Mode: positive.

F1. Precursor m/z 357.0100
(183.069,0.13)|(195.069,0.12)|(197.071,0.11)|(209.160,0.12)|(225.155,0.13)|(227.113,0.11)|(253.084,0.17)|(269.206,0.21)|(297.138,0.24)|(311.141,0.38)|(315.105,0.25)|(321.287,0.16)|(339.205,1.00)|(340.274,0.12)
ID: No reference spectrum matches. No confident formula. RT 139 s.

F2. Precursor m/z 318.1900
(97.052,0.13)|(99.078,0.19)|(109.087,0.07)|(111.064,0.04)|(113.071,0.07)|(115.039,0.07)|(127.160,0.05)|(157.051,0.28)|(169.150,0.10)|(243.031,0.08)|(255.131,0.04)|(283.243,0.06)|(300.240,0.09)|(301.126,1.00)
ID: Ion formula C15H28NO6+; adduct and structure open. This scan alone may not settle the call. Much of the strong signal is not assigned to this ion. RT 141 s.

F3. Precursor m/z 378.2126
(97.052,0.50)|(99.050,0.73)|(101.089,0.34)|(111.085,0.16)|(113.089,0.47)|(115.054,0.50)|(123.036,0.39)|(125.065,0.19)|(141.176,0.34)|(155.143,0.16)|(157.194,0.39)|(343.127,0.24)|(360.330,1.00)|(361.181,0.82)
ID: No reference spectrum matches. No confident formula. Small ions: 157.194 C11H25+, 155.143 C10H19O+, 115.054 C9H7+. RT 143 s.

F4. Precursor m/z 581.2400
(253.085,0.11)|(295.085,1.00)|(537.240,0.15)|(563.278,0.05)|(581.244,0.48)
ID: Ion formula probably C33H33N4O6+. Class: Tetrapyrroles and derivatives. This scan alone may not settle the call. Confidence 0.73. RT 143 s.
Peak formulas, by exact mass: 253.085: C16H13O3+; 295.085: C17H13NO4+•; 581.244: precursor

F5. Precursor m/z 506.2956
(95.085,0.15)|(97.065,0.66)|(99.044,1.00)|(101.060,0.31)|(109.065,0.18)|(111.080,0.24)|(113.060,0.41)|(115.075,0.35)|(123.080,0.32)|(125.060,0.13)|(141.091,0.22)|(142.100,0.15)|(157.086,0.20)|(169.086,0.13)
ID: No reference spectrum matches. Formula candidates: C24H44NO10+ 0.81; C28H44NO5S+ 0.10. Assuming C24H44NO10+: main product ions: 169.086 C9H13O3+, 157.086 C8H13O3+, 141.091 C8H13O2+, 125.060 C7H9O2+, 123.080 C8H11O+, 115.075 C6H11O2+, 113.060 C6H9O2+, 111.080 C7H11O+, 109.065 C7H9O+, 101.060 C5H9O2+, 99.044 C5H7O2+, 97.065 C6H9O+, 95.085 C7H11+. RT 146 s.

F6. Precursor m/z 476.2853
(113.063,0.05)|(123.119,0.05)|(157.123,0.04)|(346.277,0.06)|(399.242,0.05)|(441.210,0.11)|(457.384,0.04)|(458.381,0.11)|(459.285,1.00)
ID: Ion formula probably C23H42NO9+. This scan alone may not settle the call. Confidence 0.73. RT 147 s.
Peak formulas, by exact mass: 157.123: C9H17O2+; 459.285: C23H41NO8+•

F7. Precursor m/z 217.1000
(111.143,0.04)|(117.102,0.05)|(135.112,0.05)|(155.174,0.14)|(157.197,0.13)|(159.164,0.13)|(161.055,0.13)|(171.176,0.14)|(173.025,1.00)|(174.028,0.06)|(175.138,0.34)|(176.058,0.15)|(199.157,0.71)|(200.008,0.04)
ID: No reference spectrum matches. No confident formula. Small ions: 117.102 C5H13N2O+. RT 157 s.

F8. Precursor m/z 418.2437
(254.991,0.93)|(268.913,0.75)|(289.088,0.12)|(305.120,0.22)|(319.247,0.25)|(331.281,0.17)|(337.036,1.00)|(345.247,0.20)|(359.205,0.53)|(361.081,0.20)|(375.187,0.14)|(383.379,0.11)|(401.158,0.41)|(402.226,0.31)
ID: Ion formula probably C20H36NO8+. This scan alone may not settle the call. Much of the strong signal is not assigned to this ion. RT 157 s.

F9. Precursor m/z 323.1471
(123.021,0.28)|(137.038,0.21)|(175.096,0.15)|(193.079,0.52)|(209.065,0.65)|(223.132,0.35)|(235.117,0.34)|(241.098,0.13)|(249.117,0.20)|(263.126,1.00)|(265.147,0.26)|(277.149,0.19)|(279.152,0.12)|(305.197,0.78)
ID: Ion formula probably C15H24NaO6+. This scan alone may not settle the call. RT 160 s.

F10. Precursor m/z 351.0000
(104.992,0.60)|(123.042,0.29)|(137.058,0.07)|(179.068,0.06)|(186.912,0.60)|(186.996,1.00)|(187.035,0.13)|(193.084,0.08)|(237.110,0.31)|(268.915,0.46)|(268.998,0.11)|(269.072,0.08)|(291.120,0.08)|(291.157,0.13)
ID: Probably not a sample metabolite as such: salt cluster ion, C8H12O8Na5+. This scan alone may not settle the call. Confidence 0.85. RT 160 s.

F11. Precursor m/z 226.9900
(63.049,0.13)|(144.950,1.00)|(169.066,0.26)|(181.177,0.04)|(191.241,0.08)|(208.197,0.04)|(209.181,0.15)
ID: Reads as inorganic or metal-containing ion. This scan alone may not settle the call. Confidence 0.78. RT 162 s.

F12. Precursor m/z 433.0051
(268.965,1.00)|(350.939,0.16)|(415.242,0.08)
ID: Reads as inorganic or metal-containing ion. Confidence 0.80. RT 163 s.

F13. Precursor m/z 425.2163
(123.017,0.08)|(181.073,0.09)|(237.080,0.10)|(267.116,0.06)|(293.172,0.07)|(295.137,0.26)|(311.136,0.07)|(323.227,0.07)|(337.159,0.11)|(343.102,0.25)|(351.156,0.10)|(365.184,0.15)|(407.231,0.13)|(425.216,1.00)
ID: Ion formula C20H34NaO8+; adduct and structure open. This scan alone may not settle the call. RT 167 s.

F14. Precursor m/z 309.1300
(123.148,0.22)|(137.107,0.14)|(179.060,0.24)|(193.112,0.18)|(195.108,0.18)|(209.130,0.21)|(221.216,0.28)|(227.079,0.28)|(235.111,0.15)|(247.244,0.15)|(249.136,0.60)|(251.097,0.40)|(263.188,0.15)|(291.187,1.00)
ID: Ion formula C14H22NaO6+; adduct and structure open. This scan alone may not settle the call. RT 168 s.

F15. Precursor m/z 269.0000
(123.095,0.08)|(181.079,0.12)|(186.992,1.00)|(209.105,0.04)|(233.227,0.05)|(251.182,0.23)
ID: Ion formula probably C10H7Cl2N4O+. This scan alone may not settle the call. Confidence 0.58. RT 170 s.

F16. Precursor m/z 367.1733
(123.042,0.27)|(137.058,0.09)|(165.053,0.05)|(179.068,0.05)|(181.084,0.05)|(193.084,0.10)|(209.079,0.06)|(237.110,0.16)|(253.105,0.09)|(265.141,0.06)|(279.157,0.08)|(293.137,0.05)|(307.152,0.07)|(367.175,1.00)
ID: C17H28NaO7+; most likely C17H28O7 as [M+Na]+. No structure assigned. Confidence 0.84. RT 170 s.
Peak formulas, by exact mass: 123.042: C5H8NaO2+; 137.058: C6H10NaO2+; 165.053: C7H10NaO3+; 179.068: C8H12NaO3+; 181.084: C8H14NaO3+; 193.084: C9H14NaO3+; 209.079: C9H14NaO4+; 237.110: C11H18NaO4+; 253.105: C11H18NaO5+; 265.141: C13H22NaO4+; 279.157: C14H24NaO4+ (loss of C3H4O3); 293.137: C14H22NaO5+ (loss of C3H6O2); 307.152: C15H24NaO5+ (loss of C2H4O2); 367.175: precursor

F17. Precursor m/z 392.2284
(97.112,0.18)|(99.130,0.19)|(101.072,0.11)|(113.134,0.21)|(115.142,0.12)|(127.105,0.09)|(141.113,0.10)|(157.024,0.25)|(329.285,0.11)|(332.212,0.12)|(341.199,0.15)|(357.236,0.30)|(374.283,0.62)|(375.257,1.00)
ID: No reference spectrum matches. No confident formula. Small ions: 141.113 C6H13N4+, 101.072 C4H9N2O+. RT 175 s.

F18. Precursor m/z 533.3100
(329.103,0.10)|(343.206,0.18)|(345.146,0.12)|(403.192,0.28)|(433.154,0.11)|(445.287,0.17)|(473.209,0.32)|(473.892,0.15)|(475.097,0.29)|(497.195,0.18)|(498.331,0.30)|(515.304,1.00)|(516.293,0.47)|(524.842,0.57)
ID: Ion formula probably C30H45O8+. RT 178 s.

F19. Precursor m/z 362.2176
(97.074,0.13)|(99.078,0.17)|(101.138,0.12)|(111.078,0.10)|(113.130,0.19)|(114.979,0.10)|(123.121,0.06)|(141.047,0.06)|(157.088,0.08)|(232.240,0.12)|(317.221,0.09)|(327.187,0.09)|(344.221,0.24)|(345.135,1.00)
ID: Ion formula C17H32NO7+; adduct and structure open. This scan alone may not settle the call. Much of the strong signal is not assigned to this ion. RT 182 s.

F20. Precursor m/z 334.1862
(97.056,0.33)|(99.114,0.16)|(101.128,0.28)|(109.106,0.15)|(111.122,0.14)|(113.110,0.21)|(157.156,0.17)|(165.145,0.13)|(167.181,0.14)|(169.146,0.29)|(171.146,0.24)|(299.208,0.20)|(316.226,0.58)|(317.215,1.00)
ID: Ion formula C15H28NO7+; adduct and structure open. This scan alone may not settle the call. Much of the strong signal is not assigned to this ion. RT 182 s.

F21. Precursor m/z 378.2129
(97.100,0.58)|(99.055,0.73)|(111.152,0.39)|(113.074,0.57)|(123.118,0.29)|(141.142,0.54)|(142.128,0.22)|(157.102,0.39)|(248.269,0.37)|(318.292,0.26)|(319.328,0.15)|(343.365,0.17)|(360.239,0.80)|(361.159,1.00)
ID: Ion formula probably C17H32NO8+. This scan alone may not settle the call. Much of the strong signal is not assigned to this ion. RT 185 s.

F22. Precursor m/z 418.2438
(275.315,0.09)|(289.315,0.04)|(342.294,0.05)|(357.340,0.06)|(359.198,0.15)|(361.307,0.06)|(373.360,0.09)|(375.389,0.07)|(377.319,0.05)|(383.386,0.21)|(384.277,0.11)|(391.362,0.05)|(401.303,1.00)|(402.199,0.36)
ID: Ion formula C20H36NO8+; adduct and structure open. This scan alone may not settle the call. Much of the strong signal is not assigned to this ion. RT 200 s.

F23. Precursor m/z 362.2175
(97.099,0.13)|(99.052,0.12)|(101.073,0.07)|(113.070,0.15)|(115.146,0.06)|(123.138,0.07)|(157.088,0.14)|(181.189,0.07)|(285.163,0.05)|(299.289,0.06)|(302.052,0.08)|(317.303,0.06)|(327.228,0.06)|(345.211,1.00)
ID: Ion formula C17H32NO7+; adduct and structure open. This scan alone may not settle the call. RT 203 s.

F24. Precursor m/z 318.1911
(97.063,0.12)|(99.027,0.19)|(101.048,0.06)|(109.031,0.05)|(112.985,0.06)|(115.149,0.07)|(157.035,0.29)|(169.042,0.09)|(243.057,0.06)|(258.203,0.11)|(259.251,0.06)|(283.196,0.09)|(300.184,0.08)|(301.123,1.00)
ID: Ion formula C15H28NO6+; adduct and structure open. This scan alone may not settle the call. RT 206 s.

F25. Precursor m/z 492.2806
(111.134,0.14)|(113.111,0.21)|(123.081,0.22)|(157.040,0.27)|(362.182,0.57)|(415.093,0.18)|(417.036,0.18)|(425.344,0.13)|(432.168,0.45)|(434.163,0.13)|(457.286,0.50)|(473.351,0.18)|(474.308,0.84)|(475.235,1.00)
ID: Ion formula C23H42NO10+; adduct and structure open. This scan alone may not settle the call. RT 210 s.

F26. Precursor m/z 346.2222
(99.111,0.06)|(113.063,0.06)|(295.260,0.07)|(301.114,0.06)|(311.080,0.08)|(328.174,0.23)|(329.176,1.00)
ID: Ion formula C17H32NO6+; adduct and structure open. This scan alone may not settle the call. Much of the strong signal is not assigned to this ion. RT 211 s.

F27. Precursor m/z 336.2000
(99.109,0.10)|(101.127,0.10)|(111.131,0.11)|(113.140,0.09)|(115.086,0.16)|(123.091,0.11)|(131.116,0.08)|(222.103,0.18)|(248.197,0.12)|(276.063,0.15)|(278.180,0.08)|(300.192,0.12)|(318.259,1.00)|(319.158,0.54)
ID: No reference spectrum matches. No confident formula. Small ions: 123.091 C7H11N2+, 115.086 C5H11N2O+. RT 222 s.

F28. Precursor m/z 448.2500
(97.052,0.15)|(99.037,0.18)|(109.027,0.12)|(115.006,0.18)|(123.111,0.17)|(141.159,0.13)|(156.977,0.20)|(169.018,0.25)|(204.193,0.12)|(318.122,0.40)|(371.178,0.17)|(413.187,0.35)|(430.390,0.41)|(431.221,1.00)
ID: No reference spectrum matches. No confident formula. RT 223 s.

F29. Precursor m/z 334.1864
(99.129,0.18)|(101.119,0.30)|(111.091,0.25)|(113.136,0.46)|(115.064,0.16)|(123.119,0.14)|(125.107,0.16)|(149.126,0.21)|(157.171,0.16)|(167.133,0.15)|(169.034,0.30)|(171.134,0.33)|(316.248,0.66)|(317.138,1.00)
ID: Ion formula C15H28NO7+; adduct and structure open. This scan alone may not settle the call. Much of the strong signal is not assigned to this ion. RT 225 s.

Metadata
Species: Homo sapiens
Mass spectrometer: LTQ Velos ETD
Run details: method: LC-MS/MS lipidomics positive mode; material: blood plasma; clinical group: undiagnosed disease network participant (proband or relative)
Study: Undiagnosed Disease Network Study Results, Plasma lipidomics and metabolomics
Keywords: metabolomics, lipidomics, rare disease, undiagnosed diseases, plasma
